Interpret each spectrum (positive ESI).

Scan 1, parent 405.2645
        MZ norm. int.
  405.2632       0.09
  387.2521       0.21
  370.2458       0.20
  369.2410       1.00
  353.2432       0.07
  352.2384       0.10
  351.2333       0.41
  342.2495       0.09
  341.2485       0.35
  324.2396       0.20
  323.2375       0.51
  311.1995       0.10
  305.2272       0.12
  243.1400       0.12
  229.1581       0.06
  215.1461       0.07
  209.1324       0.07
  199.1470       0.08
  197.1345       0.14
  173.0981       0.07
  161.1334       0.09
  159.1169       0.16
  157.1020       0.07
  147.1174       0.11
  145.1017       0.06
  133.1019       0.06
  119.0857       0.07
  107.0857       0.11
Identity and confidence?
Ion formula C24H37O5+; adduct and structure open. This scan alone may not settle the call. Elutes at 4.7 min.

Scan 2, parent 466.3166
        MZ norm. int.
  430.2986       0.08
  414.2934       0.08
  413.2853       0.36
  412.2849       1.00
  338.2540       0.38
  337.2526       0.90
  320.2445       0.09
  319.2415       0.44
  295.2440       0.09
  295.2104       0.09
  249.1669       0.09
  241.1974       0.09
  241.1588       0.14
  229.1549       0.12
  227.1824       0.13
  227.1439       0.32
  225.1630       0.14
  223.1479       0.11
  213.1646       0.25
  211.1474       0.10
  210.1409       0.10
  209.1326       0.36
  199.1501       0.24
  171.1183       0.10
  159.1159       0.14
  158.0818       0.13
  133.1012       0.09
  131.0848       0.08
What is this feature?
Likely glycocholic acid, CC(CCC(=O)NCC(=O)O)C1CCC2C3C(O)CC4CC(O)CCC4(C)C3CC(O)C12C (C26H43NO6, [M+H]+). Likely class: Steroids and steroid derivatives. Elutes at 4.9 min.
Candidates for C26H43NO6 [M+H]+, with the chance of each: glycocholic acid, CC(CCC(=O)NCC(=O)O)C1CCC2C3C(O)CC4CC(O)CCC4(C)C3CC(O)C12C, p=88%; other, p=12%

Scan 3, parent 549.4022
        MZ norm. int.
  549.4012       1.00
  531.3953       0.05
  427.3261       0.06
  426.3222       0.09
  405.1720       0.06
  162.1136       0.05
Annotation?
Ion formula C30H53N4O5+; adduct and structure open. This scan alone may not settle the call. Elutes at 4.9 min.

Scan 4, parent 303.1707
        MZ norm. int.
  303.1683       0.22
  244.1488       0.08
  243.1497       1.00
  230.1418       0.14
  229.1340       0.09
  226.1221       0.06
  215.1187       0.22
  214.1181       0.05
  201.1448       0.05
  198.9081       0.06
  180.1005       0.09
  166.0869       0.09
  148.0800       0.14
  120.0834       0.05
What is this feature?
[M+H]+ of C17H22N2O3; a weak lead is CCC1=C(C)C(=O)NC1=Cc1[nH]c(C)c(CCC(=O)O)c1C or something close to it. Likely class: Tetrapyrroles and derivatives. Elutes at 4.9 min.
Candidates for C17H22N2O3 [M+H]+, with the chance of each: CCC1=C(C)C(=O)NC1=Cc1[nH]c(C)c(CCC(=O)O)c1C, p=20%; CCC1=C(CC)C(=Cc2[nH]cc(CCC(=O)O)c2C)NC1=O, p=4%; CCC1=C(C)C(=O)NC1=Cc1cc(C)c(CCCC(=O)O)[nH]1, p=3%; other, p=73%

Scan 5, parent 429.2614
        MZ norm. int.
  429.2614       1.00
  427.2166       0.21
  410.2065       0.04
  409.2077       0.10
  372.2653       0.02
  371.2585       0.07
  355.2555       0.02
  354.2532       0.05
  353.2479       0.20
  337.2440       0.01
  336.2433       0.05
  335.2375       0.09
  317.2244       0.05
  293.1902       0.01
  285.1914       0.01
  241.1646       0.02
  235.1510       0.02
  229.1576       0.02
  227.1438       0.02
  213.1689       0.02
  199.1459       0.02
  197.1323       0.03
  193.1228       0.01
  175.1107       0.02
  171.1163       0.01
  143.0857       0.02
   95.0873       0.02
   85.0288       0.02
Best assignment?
Ion formula C24H38NaO5+; adduct and structure open. Likely class: Steroids and steroid derivatives. Elutes at 5.0 min.

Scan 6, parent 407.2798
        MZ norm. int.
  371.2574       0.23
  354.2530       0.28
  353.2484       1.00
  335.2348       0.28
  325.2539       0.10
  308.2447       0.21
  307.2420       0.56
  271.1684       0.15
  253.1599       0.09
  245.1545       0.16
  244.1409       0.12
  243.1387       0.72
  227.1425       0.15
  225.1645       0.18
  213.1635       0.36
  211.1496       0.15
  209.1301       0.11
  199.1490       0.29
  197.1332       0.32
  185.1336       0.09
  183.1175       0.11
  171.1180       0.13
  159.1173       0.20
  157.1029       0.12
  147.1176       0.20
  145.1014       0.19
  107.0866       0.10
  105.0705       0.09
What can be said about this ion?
Likely 3-alpha-7-beta-12-keto, CC(CCC(=O)O)C1CCC2C3C(O)CC4CC(O)CCC4(C)C3CC(=O)C12C (C24H38O5, [M+H]+). Likely class: Steroids and steroid derivatives. Elutes at 5.0 min.
Candidates for C24H38O5 [M+H]+, with the chance of each: 3-alpha-7-beta-12-keto, CC(CCC(=O)O)C1CCC2C3C(O)CC4CC(O)CCC4(C)C3CC(=O)C12C, p=80%; CC(CCC(=O)O)C1CC(=O)C2C3CCC4CC(O)CCC4(C)C3CC(O)C12C, p=3%; other, p=17%

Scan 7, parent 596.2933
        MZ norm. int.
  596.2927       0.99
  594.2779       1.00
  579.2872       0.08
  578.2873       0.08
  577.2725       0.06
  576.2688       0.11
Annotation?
Formula candidates: C26H46NO14+ 0.23. Elutes at 5.2 min.

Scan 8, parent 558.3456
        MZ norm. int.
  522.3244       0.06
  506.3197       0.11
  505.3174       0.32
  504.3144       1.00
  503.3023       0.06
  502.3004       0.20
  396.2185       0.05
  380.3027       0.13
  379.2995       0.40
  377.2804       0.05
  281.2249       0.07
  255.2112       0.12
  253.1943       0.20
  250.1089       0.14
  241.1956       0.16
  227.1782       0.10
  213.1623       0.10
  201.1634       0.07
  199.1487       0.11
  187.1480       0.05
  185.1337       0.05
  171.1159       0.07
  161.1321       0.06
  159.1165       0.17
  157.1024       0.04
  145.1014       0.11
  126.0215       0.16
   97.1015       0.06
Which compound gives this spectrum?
[M+H]+ of C29H51NO7S; a weak lead is CC(CCCC(C)C1CCC2C3C(O)CC4CC(O)CCC4(C)C3CC(O)C12C)C(=O)NCCS(=O)(=O)O or something close to it. Likely class: Steroids and steroid derivatives. Elutes at 5.3 min.
Candidates for C29H51NO7S [M+H]+, with the chance of each: CC(CCCC(C)C1CCC2C3C(O)CC4CC(O)CCC4(C)C3CC(O)C12C)C(=O)NCCS(=O)(=O)O, p=27%; CC(CCCC(C)C1C(O)CC2C3C(O)CC4CC(O)CCC4(C)C3CCC21C)C(=O)NCCS(=O)(=O)O (in silico), p=6%; CC(CCCC(C)C1CCC2C3C(O)CC4CC(O)CC(O)C4(C)C3CCC12C)C(=O)NCCS(=O)(=O)O, p=5%; other, p=62%

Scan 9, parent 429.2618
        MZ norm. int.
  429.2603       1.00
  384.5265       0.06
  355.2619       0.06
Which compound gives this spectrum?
Ion formula probably C24H38NaO5+. This scan alone may not settle the call. Elutes at 5.3 min.

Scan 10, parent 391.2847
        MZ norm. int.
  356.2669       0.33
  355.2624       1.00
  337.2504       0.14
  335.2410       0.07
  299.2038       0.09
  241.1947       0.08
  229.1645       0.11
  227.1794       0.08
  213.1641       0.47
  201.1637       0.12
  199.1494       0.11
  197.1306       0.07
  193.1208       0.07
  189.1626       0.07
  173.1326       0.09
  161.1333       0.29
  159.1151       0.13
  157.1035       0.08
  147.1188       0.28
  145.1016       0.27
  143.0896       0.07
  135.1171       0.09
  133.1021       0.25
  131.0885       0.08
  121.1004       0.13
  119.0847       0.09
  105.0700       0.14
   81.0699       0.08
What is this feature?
Ion formula C24H39O4+; adduct and structure open. This scan alone may not settle the call. Elutes at 5.3 min.

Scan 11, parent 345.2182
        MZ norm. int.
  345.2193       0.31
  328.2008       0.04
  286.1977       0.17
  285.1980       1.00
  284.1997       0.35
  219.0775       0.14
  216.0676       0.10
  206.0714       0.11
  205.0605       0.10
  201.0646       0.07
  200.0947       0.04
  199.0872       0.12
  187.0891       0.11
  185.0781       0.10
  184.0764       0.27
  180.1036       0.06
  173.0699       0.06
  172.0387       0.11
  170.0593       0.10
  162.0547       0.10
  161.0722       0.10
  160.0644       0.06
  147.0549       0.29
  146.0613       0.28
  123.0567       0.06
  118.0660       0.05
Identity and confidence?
Precursor loses C2H4O2 to 285.1980. Low-mass fragments fit 118.0660 C8H8N+. Elutes at 5.5 min.

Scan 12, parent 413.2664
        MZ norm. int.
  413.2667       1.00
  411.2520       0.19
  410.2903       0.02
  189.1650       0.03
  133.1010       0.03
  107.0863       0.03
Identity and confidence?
Ion formula probably C24H38NaO4+. Elutes at 5.6 min.

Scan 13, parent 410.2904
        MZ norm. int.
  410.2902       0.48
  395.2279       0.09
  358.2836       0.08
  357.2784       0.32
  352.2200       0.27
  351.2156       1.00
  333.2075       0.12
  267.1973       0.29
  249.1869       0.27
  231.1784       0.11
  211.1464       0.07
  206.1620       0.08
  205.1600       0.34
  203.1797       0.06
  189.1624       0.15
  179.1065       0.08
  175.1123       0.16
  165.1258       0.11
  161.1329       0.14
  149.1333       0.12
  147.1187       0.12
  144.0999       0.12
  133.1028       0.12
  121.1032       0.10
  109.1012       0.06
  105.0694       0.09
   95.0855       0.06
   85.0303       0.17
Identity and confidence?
Low-mass fragments fit 161.1329 C12H17+, 149.1333 C11H17+, 109.1012 C8H13+, 95.0855 C7H11+. Elutes at 5.7 min.

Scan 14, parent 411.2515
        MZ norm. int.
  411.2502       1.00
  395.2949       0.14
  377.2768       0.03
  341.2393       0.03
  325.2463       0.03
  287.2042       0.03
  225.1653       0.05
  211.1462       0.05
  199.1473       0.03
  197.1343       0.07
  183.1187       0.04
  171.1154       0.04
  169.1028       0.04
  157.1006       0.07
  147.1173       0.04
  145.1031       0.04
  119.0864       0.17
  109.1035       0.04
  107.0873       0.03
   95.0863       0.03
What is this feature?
Ion C24H36NaO4+, likely [M+Na]+ of C24H36O4; structure open. Elutes at 5.9 min.

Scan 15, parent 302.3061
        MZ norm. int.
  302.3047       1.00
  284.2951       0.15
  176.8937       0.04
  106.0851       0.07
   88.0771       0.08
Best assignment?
Ion formula C18H40NO2+; adduct and structure open. This scan alone may not settle the call. Elutes at 5.9 min.

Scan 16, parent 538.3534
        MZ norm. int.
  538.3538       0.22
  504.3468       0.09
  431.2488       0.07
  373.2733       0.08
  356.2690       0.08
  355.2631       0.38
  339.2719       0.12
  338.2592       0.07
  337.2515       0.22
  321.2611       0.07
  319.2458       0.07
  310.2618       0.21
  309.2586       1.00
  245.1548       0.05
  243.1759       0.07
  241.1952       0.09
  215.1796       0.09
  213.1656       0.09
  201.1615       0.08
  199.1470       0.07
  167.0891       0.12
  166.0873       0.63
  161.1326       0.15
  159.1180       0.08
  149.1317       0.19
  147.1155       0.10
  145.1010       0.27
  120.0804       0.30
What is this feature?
Ion C33H48NO5+, likely [M+H]+ of C33H47NO5; structure open. Likely class: Steroids and steroid derivatives. Elutes at 6.1 min.
Candidates for C33H47NO5 [M+H]+, with the chance of each: CC(CCC(=O)NC(Cc1ccccc1)C(=O)O)C1CCC2C3CCC4CC(O)CCC4(C)C3CC(=O)C12C (in silico), p=18%; other, p=82%

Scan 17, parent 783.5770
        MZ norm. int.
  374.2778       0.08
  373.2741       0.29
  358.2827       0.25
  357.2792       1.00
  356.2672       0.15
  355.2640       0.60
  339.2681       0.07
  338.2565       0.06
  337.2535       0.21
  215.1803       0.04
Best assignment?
Peaks explained: 373.2741 C24H37O3+, 357.2792 C24H37O2+, 355.2640 C24H35O2+. [M+H]+ of C48H78O8; a weak lead is CC(CCC(=O)O)C1CCC2C3C(O)CC4CC(OC(=O)CCC(C)C5CCC6C7C(O)CC8CC(O)CCC8(C)C7CC(O)C56C)CCC4(C)C3CCC12C or something close to it. Elutes at 6.1 min.
Candidates for C48H78O8 [M+H]+, with the chance of each: CC(CCC(=O)O)C1CCC2C3C(O)CC4CC(OC(=O)CCC(C)C5CCC6C7C(O)CC8CC(O)CCC8(C)C7CC(O)C56C)CCC4(C)C3CCC12C, p=38%; CC(CCC(=O)OC1CCC2(C)C(C1)CC(O)C1C2CC(O)C2(C)C(C(C)CCC(=O)O)CCC12)C1CCC2C3CCC4CC(O)CCC4(C)C3CC(O)C12C, p=10%; CC(CCC(=O)OC1CCC2(C)C(C1)CC(O)C1C2CC(O)C2(C)C(C(C)CCC(=O)O)CCC12)C1CCC2C3C(O)CC4CC(O)CCC4(C)C3CCC12C, p=7%; other, p=45%

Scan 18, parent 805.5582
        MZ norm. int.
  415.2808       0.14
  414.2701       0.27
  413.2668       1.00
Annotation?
[M+Na]+ of C48H78O8; a weak lead is CC(CCC(=O)O)C1CCC2C3C(O)CC4CC(OC(=O)CCC(C)C5CCC6C7C(O)CC8CC(O)CCC8(C)C7CC(O)C56C)CCC4(C)C3CCC12C or something close to it. Another ion of the same compound would help confirm this. Elutes at 6.1 min.

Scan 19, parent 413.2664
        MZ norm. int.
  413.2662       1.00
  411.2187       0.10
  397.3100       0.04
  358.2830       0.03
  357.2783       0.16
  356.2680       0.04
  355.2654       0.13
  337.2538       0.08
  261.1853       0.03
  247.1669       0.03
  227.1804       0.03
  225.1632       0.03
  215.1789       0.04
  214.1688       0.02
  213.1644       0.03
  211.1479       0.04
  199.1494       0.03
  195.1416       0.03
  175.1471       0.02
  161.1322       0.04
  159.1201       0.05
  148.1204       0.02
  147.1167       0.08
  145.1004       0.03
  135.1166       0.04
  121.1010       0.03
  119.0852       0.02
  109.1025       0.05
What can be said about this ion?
Assigned ions: 357.2783 C22H38NaO2+, 355.2654 C24H35O2+, 147.1167 C11H15+. Ion C24H38NaO4+, likely [M+Na]+ of C24H38O4; structure open. Likely class: Steroids and steroid derivatives. Elutes at 6.2 min.
Candidates for C24H38O4 [M+Na]+, with the chance of each: Apocholic acid, CC(CCC(=O)O)C1CCC2=C3CCC4CC(O)CCC4(C)C3CC(O)C21C, p=30%; 3a,7k-chenodeoxy-cholic-acid, CC(CCC(=O)O)C1CCC2C3C(=O)CC4CC(O)CCC4(C)C3CCC12C, p=17%; 7alpha,12alpha-Dihydroxy-5beta-chol-3-en-24-oic Acid, CC(CCC(=O)O)C1CCC2C3C(O)CC4C=CCCC4(C)C3CC(O)C12C, p=3%; other, p=50%

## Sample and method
Organism: Acinonyx jubatus
Acquired on: maXis
Study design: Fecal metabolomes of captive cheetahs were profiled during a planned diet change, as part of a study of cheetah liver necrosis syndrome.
Sample metadata: extract: 50% methanol; material: feces; treatment: diet transition phase 1; method: C18 UHPLC, maXis Q-TOF, positive mode
Data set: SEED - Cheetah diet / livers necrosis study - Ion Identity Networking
